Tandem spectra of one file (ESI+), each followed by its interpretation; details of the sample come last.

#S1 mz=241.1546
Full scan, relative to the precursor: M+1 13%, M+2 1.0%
84.044	24	C4H6NO+
98.097	4
126.087	2
128.070	27	C6H10NO2+
144.125	16
152.073	2
168.102	5	C9H14NO2+
196.098	100	C10H14NO3+
205.164	3
213.220	6
223.136	15
-> Best ion formula, uncertain: C12H21N2O3+. Estimated probability 0.55. RT 720 s. Collision energy 35.

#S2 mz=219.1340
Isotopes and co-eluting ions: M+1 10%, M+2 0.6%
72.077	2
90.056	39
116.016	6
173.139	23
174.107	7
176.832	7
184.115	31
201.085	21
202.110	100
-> Best ion formula, uncertain: C9H19N2O4+. The call may need more than this one scan. RT 902 s. Collision energy 35.

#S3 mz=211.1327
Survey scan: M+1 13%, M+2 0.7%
81.033	3
83.028	4
95.034	3
110.966	9
147.102	2
157.176	3
175.127	17
193.122	100	C12H17O2+
194.137	9
-> Best ion formula, uncertain: C12H19O3+. Estimated probability 0.59. RT 1643 s. Collision energy 35.

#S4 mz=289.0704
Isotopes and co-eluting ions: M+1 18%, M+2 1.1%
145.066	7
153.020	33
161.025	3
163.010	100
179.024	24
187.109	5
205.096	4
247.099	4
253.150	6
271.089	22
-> Best ion formula, uncertain: C15H13O6+. This scan alone may not settle the call. Much of the strong signal is not assigned to this ion. RT 1716 s. Collision energy 35.

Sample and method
Listed for the study as a whole: Jatropha curcas, blank sample
Mass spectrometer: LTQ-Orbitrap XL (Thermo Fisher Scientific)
This injection: isolate: KDRI2022_SE15_JC0001; dev stage: stage 1 (female flower-buds); organism: Jatropha curcas; tissue: fruit
Data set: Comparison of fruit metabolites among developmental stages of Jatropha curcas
